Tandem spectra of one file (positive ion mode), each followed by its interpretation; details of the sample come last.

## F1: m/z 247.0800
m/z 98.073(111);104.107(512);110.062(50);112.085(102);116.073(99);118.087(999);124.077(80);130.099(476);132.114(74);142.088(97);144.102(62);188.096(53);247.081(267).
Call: Small ions: 142.088 C7H12NO2+, 124.077 C7H10NO+. Retention time: 19 s.

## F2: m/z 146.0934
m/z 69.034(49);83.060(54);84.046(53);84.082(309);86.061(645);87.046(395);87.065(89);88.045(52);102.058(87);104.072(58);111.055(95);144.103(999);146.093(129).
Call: C5H12N3O2+; most likely C5H11N3O2 as [M+H]+. No structure assigned. Retention time: 21 s.

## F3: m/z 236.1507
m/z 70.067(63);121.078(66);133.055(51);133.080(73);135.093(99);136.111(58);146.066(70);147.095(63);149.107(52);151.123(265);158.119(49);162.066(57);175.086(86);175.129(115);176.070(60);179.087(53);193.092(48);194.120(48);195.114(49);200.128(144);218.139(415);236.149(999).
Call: Small ions: 158.119 C8H16NO2+, 151.123 C9H15N2+. Retention time: 22 s.

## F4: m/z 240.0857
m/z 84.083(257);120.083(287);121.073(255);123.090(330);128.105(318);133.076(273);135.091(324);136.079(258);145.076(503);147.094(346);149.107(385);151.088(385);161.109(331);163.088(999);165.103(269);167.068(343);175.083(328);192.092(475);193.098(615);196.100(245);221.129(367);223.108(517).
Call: Small ions: 133.076 C8H9N2+. Retention time: 28 s.

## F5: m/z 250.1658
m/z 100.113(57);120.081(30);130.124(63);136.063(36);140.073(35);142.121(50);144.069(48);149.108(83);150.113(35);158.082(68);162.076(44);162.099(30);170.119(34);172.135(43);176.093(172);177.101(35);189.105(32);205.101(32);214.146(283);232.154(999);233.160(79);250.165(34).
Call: Ion formula probably C11H24NO5+. This spectrum alone may not be enough to confirm it. Retention time: 30 s.

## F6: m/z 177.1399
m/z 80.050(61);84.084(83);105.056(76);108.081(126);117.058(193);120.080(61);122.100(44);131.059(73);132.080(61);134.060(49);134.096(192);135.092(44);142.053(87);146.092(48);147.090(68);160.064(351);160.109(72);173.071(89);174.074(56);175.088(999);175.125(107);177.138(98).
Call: Small ions: 108.081 C7H10N+, 80.050 C5H6N+. Retention time: 37 s.

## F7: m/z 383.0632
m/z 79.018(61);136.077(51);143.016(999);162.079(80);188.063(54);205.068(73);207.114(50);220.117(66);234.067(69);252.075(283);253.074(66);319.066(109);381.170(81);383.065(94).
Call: Small ions: 136.077 C8H10NO+, 79.018 C5H3O+. Retention time: 39 s.

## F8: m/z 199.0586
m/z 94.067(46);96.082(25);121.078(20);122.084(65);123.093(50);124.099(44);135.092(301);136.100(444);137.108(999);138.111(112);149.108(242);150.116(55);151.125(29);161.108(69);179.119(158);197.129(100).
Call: Not annotated. Retention time: 55 s.

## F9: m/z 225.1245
m/z 119.051(164) [C8H7O+ (C3H10N2O2 lost)];121.074(117);123.043(95);132.070(119) [C8H8N2+•];133.077(104) [C8H9N2+ (C3H8O3 lost)];135.092(155) [C8H11N2+ (C3H6O3 lost)];136.077(249) [C8H10NO+ (C3H7NO2 lost)];137.077(93);147.092(999);148.098(110) [C6H14NO3+ (C5H3N lost)];149.109(271) [C9H13N2+ (C2H4O3 lost)];150.116(116) [C9H14N2+•];151.126(100);159.093(138) [C10H11N2+ (CH6O3 lost)];161.108(472) [C10H13N2+ (CH2O2 + H2O lost)];163.124(84) [C10H15N2+ (CH2O3 lost)];165.105(86);177.103(70) [C10H13N2O+ (CH4O2 lost)];189.103(86) [C11H13N2O+ (2 H2O lost)];207.113(360) [C11H15N2O2+ (H2O lost)];223.144(370);225.123(83) [C11H17N2O3+ precursor].
Call: C11H17N2O3+; most likely C11H16N2O3 as [M+H]+. No structure assigned. Retention time: 58 s.

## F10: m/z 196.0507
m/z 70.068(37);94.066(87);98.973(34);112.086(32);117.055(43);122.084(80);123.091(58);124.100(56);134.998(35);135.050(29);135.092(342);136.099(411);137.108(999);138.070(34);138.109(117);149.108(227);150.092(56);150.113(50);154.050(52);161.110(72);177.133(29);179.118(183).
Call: Small ions: 94.066 C6H8N+. Retention time: 58 s.

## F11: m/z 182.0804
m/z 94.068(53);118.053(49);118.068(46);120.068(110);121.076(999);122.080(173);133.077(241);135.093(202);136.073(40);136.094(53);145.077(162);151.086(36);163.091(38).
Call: Ion formula probably C9H12NO3+. This spectrum alone may not be enough to confirm it. Much of the strong signal is not assigned to this ion. Retention time: 68 s.

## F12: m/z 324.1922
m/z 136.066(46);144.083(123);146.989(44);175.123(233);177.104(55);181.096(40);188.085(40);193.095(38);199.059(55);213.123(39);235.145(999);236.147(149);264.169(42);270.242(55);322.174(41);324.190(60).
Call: Candidate ion formulas, none certain: C16H26N3O4+ (score 0.21, explains 52%). Retention time: 72 s.

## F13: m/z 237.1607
m/z 119.062(55);120.081(117) [C8H10N+ (C5H11NO2 lost)];133.072(64);134.062(104) [C8H8NO+ (C5H13NO lost)];134.097(737) [C9H12N+ (C4H9NO2 lost)];145.078(61);147.093(78) [C9H11N2+ (C4H10O2 lost)];151.123(999) [C9H15N2+ (C4H6O2 lost)];152.127(80);157.077(64) [C10H9N2+ (C3H12O2 lost)];161.074(91);161.108(69) [C10H13N2+ (C3H8O2 lost)];162.092(64) [C10H12NO+ (C3H9NO lost)];175.123(107) [C11H15N2+ (C2H6O2 lost)];177.102(81) [C10H13N2O+ (C3H8O lost)];180.067(74);193.097(72) [C10H13N2O2+ (C3H8 lost)];203.078(76);221.090(88);235.105(62);235.145(141);237.160(948) [C13H21N2O2+ precursor].
Call: C13H21N2O2+; most likely C13H20N2O2 as [M+H]+. No structure assigned. Retention time: 75 s.

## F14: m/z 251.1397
m/z 103.055(342) [C8H7+ (C5H12N2O3 lost)];107.050(156) [C7H7O+ (C6H12N2O2 lost)];120.081(822) [C8H10N+ (C5H9NO3 lost)];121.086(93);122.097(59) [C8H12N+ (C5H7NO3 lost)];128.051(117) [C9H6N+ (C4H13NO3 lost)];131.051(235) [C9H7O+ (C4H12N2O2 lost)];135.096(135);146.060(153);147.064(64);147.095(68);148.101(61);149.104(56);161.112(56);163.122(109);170.096(175);177.103(69) [C10H13N2O+ (C3H6O2 lost)];188.107(999);189.109(78);195.113(139) [C10H15N2O2+ (C3H4O lost)];234.114(204) [C13H16NO3+ (NH3 lost)];235.143(71).
Call: C13H19N2O3+; most likely C13H18N2O3 as [M+H]+. No structure assigned. Likely class: Carboxylic acids and derivatives. Retention time: 81 s.
Candidates, with the chance of each: 2-(4-aminobutanoylamino)-3-phenylpropanoic acid, NCCCC(=O)NC(Cc1ccccc1)C(=O)O as [M+H]+ (in silico) 0.22; 2-(but-3-enoylamino)-3-phenylpropanoic acid, C=CCC(=O)NC(Cc1ccccc1)C(=O)O as [M+NH4]+ 0.05; other 0.73

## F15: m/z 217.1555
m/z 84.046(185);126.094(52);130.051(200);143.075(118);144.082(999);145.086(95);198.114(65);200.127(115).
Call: Ion formula probably C10H21N2O3+. This spectrum alone may not be enough to confirm it. Much of the strong signal is not assigned to this ion. Retention time: 87 s.

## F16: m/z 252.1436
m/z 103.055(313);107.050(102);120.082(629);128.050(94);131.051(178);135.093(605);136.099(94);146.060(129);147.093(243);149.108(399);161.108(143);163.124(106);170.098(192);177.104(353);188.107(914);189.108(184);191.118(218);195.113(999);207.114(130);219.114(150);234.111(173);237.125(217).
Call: Small ions: 120.082 C8H10N+, 103.055 C8H7+. Retention time: 88 s.

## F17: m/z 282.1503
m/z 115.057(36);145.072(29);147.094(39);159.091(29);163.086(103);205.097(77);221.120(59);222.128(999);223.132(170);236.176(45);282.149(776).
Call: Candidate ion formulas, none certain: C18H20NO2+ (score 0.58, explains 31%). If right, neutral C18H19NO2, [M+H]+. Retention time: 122 s.

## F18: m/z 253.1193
m/z 133.078(111);134.085(77);135.093(78) [C8H11N2+ (C4H6O4 lost)];145.075(78);146.084(83);147.093(999) [C9H11N2+ (C3H6O4 lost)];148.100(92);159.092(318) [C10H11N2+ (C2H6O4 lost)];161.108(179) [C10H13N2+ (C2H4O4 lost)];171.092(129) [C11H11N2+ (CH6O4 lost)];175.088(814) [C10H11N2O+ (C2H6O3 lost)];176.094(78);187.088(119) [C11H11N2O+ (CH6O3 lost)];189.103(247) [C11H13N2O+ (CH2O2 + H2O lost)];193.099(372) [C10H13N2O2+ (C2H4O2 lost)];199.090(113);206.105(70);207.113(243) [C11H15N2O2+ (CH2O2 lost)];217.096(213);235.110(614) [C12H15N2O3+ (H2O lost)];236.110(83);253.118(470) [C12H17N2O4+ precursor].
Call: Tentatively 3-ethyl-2,5-pyrazinedipropanoic acid, CCc1nc(CCC(=O)O)cnc1CCC(=O)O or a related isomer (C12H16N2O4, [M+H]+). Likely class: Diazines. Retention time: 149 s.
Candidates for C12H16N2O4 [M+H]+, with the chance of each: 3-ethyl-2,5-pyrazinedipropanoic acid, CCc1nc(CCC(=O)O)cnc1CCC(=O)O 0.43; Cc1nc(CCC(=O)O)c(C)nc1CCC(=O)O 0.11; O=C(O)CCCc1cnc(CCCC(=O)O)cn1 (in silico) 0.03; other 0.43

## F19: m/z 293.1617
m/z 84.080(24);86.060(47) [C4H8NO+];103.056(53) [C8H7+ (C6H14N4O3 lost)];107.053(60);111.056(39);120.061(25);120.083(194);121.067(33);128.048(25);128.084(153);131.050(161) [C9H7O+ (C5H14N4O2 lost)];146.063(118);146.093(199) [C5H12N3O2+ (C9H9NO lost)];147.093(39);149.060(78);170.099(73);188.109(999) [C12H14NO+ (C2H7N3O2 lost)];189.111(155);234.113(513);235.113(61);237.125(29);293.163(94) [C14H21N4O3+ precursor].
Call: C14H21N4O3+; most likely C14H20N4O3 as [M+H]+. No structure assigned. Likely class: Carboxylic acids and derivatives. Retention time: 164 s.
Candidates for C14H20N4O3 [M+H]+, with the chance of each: N=C(N)NCCCC(=O)NC(Cc1ccccc1)C(=O)O (in silico) 0.16; other 0.84

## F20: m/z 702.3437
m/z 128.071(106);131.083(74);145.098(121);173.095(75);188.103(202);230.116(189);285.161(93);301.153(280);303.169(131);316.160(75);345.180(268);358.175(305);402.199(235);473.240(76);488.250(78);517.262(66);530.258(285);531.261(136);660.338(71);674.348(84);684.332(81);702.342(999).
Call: Losses from the precursor: C2H2O to 660.338. Retention time: 169 s.

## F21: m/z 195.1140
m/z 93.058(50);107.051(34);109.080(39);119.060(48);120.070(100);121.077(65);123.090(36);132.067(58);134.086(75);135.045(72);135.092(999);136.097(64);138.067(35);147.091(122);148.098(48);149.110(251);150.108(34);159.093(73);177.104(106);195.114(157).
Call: Losses from the precursor: H2O to 177.104, CH2O2 to 149.110. Candidate ion formulas, none certain: C10H15N2O2+ (score 0.80, explains 45%). If right, neutral C10H14N2O2, [M+H]+. Under C10H15N2O2+: assigned ions: 177.104 C10H13N2O+, 159.093 C10H11N2+, 135.092 C8H11N2+, 135.045 C8H7O2+, 121.077 C7H9N2+, 119.060 C7H7N2+. Retention time: 174 s.

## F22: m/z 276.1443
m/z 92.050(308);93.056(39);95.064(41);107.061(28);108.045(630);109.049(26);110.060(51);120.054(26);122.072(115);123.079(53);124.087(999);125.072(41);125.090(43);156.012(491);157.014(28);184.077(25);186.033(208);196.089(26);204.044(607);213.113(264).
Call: Small ions: 124.087 C6H10N3+, 122.072 C6H8N3+, 92.050 C6H6N+. Retention time: 179 s.

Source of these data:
Source given for the study: food metagenome
Mass spectrometer: maXis
Preparation in this study: Standard ethanol extraction; C18 reversed-phase UHPLC on a Bruker maXis Impact, positive-mode LC-MS/MS.
Study design: Untargeted metabolomics of diverse complex food samples, including condiments, sauces, spices and sweeteners, extracted with ethanol. The study is a survey of food chemistry with no designed group comparison.
Method: C18 RP-UHPLC, positive mode, maXis Impact
Material: Truffle & Salt
Extract: ethanol
Title: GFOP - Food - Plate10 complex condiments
